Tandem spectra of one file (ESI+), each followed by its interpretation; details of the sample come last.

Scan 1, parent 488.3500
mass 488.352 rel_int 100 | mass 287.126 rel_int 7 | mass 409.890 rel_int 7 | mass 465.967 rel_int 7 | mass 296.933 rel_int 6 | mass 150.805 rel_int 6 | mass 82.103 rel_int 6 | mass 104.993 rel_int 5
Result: Ion formula probably C26H51NO5P+. This scan alone may not settle the call. Observed at 23.0 min.

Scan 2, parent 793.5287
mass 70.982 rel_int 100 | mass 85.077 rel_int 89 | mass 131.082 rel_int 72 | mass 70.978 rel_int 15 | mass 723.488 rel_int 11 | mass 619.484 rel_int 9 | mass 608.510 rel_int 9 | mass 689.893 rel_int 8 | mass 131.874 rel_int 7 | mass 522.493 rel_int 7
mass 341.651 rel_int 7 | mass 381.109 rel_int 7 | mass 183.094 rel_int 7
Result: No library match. No formula scored well. By mass alone: 131.082 C5H11N2O2+, 85.077 C4H9N2+. Observed at 23.0 min.

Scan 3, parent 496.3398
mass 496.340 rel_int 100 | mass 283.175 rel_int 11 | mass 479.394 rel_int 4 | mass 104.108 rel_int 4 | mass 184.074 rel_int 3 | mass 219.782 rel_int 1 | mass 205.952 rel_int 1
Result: Ion formula probably C24H51NO7P+. This scan alone may not settle the call. Observed at 23.0 min.

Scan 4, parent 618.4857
mass 600.477 rel_int 100 label C34H67NO5P+ | mass 88.076 rel_int 33 label C4H10NO+ | mass 520.507 rel_int 32 label C34H66NO2+ | mass 473.943 rel_int 8 | mass 202.234 rel_int 7 | mass 263.112 rel_int 7 | mass 450.663 rel_int 7 | mass 334.859 rel_int 6 | mass 69.901 rel_int 6
Result: A weak lead: CerP 34:1;O2, C34H68NO6P, [M+H]+. This scan alone may not settle the call. Observed at 23.1 min.

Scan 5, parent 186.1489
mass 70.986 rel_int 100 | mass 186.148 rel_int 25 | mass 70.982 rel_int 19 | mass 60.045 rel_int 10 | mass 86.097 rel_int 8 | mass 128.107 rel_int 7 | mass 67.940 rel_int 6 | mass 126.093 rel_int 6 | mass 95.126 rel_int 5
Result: Ion formula probably C10H20NO2+. This scan alone may not settle the call. Some main peaks are unassigned, so the spectrum may be mixed. Observed at 23.1 min.

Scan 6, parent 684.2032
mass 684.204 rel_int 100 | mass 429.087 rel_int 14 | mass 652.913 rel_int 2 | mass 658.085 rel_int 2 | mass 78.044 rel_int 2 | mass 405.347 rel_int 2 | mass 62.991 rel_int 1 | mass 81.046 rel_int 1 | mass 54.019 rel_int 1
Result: Likely siloxane background ion. This scan alone may not settle the call. Observed at 23.2 min.

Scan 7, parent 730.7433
mass 713.719 rel_int 100 label C49H93O2+ | mass 723.589 rel_int 5 | mass 409.375 rel_int 4 | mass 279.089 rel_int 4
Result: Ion formula probably C49H96NO2+. This scan alone may not settle the call. Observed at 23.2 min.
Ranked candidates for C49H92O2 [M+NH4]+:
  heptatriaconta-6,9,28-trien-19-yl 9-methylundecanoate, CCCCCC=CCC=CCCCCCCCCC(CCCCCCCCC=CCCCCCCCC)OC(=O)CCCCCCCC(C)CC (0.24)
  none of these (0.76)

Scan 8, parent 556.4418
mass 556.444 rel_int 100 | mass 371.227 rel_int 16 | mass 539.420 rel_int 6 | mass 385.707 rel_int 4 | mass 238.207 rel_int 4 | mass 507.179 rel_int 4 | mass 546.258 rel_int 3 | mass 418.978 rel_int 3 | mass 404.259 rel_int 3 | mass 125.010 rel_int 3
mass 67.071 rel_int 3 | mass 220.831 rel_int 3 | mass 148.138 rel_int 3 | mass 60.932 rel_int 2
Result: Ion formula probably C28H62NO9+. This scan alone may not settle the call. Observed at 23.3 min.

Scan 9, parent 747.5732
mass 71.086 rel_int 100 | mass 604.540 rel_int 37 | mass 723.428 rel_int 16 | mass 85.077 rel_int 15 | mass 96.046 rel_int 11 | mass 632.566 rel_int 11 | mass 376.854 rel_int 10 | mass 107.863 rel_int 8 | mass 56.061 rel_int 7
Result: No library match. No formula scored well. By mass alone: 85.077 C4H9N2+, 71.086 C5H11+. Observed at 23.3 min.

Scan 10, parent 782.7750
mass 765.748 rel_int 100 label C48H97N2O4+ | mass 747.732 rel_int 23 label C48H95N2O3+ | mass 723.447 rel_int 8 | mass 770.220 rel_int 5 | mass 208.190 rel_int 5 | mass 169.907 rel_int 4 | mass 67.976 rel_int 3
Result: Ion formula probably C48H100N3O4+. Observed at 23.3 min.
Ranked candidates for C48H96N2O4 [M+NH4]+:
  CCCCCCCCCCCCCCCCCCN(CCCCCCCCCCCCCCCCCC)C(=O)COCCOCC(=O)N(CCC)CCC (0.43)
  none of these (0.57)

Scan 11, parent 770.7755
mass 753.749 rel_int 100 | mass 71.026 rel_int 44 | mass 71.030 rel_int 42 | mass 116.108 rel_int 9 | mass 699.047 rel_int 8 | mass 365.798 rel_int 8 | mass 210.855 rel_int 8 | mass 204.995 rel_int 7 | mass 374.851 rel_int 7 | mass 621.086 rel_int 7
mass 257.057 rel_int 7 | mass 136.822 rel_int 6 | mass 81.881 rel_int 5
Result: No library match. No formula scored well. Neutral losses: NH3 to 753.749. By mass alone: 116.108 C6H14NO+. Observed at 23.5 min.

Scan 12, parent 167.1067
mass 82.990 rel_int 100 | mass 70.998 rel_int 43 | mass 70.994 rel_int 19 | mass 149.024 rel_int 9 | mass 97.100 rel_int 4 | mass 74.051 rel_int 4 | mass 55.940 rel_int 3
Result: Ion formula probably C10H15O2+. This scan alone may not settle the call. Some main peaks are unassigned, so the spectrum may be mixed. Observed at 23.5 min.

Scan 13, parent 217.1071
mass 217.107 rel_int 100 label C10H17O5+ precursor | mass 173.081 rel_int 73 label C8H13O4+ | mass 155.070 rel_int 33 label C8H11O3+ | mass 111.045 rel_int 23 label C6H7O2+ | mass 129.055 rel_int 9 label C6H9O3+ | mass 199.097 rel_int 9 label C10H15O4+ | mass 89.060 rel_int 7 label C4H9O2+ | mass 101.060 rel_int 2 | mass 55.055 rel_int 2
Result: Ion formula probably C10H17O5+. This scan alone may not settle the call. Observed at 23.6 min.
Ranked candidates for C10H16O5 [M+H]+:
  Lactone G (AA-DEG), O=C1CCCCC(=O)OCCOCCO1 (0.45)
  none of these (0.55)

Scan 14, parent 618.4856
mass 71.007 rel_int 100 | mass 600.477 rel_int 97 label C34H67NO5P+ | mass 520.509 rel_int 40 label C34H66NO2+ | mass 88.076 rel_int 12 label C4H10NO+ | mass 572.307 rel_int 11 | mass 618.493 rel_int 10 label C34H69NO6P+ precursor | mass 551.163 rel_int 9 | mass 283.251 rel_int 7 | mass 170.853 rel_int 7 | mass 196.937 rel_int 7
Result: Ion formula probably C34H69NO6P+. This scan alone may not settle the call. Observed at 23.6 min.

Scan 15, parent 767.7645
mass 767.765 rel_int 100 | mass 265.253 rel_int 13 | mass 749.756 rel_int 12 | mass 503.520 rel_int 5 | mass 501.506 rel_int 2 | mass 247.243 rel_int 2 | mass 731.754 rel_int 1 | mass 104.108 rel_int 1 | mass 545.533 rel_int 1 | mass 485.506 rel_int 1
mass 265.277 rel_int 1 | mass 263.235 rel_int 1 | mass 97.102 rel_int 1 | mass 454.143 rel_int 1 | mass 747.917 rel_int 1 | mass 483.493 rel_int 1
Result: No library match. No formula scored well. By mass alone: 104.108 C5H14NO+, 97.102 C7H13+. Observed at 23.7 min.

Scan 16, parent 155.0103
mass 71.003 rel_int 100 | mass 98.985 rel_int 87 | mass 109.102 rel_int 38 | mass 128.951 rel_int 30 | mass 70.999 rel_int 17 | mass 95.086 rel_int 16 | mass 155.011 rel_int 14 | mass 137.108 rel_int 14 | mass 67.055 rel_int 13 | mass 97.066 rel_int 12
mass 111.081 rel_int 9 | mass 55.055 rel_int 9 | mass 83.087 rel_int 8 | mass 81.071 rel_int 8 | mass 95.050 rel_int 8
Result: Ion formula probably C3H8O5P+. This scan alone may not settle the call. Some main peaks are unassigned, so the spectrum may be mixed. Observed at 23.7 min.

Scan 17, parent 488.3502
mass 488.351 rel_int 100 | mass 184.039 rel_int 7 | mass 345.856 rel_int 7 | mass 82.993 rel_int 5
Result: Ion formula probably C26H51NO5P+. This scan alone may not settle the call. Observed at 23.7 min.

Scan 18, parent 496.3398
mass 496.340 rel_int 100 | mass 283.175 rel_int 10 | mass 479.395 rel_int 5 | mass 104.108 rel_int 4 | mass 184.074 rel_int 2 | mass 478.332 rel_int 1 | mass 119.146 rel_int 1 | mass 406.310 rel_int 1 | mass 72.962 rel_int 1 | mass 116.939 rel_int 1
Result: Ion formula probably C24H51NO7P+. This scan alone may not settle the call. Observed at 23.7 min.

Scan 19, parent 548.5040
mass 475.415 rel_int 100 label C31H55O3+ | mass 419.352 rel_int 31 label C27H47O3+ | mass 548.505 rel_int 14 label C35H66NO3+ precursor | mass 531.478 rel_int 6 label C35H63O3+ | mass 167.070 rel_int 3 | mass 149.059 rel_int 3
Result: [M+NH4]+ of C35H62O3; probably Irganox 1076, CCCCCCCCCCCCCCCCCCOC(=O)CCc1cc(C(C)(C)C)c(O)c(C(C)(C)C)c1 or a near isomer. Class: Fatty Acyls. Observed at 23.8 min.
Ranked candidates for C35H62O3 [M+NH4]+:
  Irganox 1076, CCCCCCCCCCCCCCCCCCOC(=O)CCc1cc(C(C)(C)C)c(O)c(C(C)(C)C)c1 (0.76)
  octadecyl 3-(2,3-ditert-butyl-4-hydroxyphenyl)propanoate, CCCCCCCCCCCCCCCCCCOC(=O)CCc1ccc(O)c(C(C)(C)C)c1C(C)(C)C (0.03)
  none of these (0.21)

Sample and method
Mass spectrometer: Q Exactive
This injection: run type: standard; material: lipid standard mix
Project: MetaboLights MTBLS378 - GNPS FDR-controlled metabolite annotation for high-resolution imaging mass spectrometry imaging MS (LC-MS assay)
